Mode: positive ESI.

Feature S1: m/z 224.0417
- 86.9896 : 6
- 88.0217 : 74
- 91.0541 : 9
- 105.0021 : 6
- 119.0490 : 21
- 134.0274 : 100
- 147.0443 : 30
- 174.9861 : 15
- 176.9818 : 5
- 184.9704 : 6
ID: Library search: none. Formula candidates: C7H14NO3S2+ 0.19. RT 180 s.

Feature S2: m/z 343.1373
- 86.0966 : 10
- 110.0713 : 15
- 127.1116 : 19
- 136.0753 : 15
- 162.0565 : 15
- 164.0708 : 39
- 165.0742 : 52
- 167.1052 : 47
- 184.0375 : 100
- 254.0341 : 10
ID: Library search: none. No formula scored well. Neutral losses: C6H8O6 to 167.1052. Small ions: 110.0713 C5H8N3+, 86.0966 C5H12N+. RT 189 s.

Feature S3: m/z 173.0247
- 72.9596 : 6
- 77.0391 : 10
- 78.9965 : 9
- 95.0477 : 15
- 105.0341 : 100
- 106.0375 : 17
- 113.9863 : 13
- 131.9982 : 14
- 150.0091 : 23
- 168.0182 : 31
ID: Best ion formula, uncertain: C10H5O3+. This ion alone may not settle the call. Much of the strong signal is not assigned to this ion. RT 167 s.

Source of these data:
Organism or sample type: Mus musculus
Mass spectrometer: maXis
Study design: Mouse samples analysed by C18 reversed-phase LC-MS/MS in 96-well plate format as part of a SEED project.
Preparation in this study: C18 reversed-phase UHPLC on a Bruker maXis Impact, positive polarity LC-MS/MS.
Run details: method: C18 reversed-phase UHPLC, positive mode, maXis Impact
Project: SEED - select analysis files
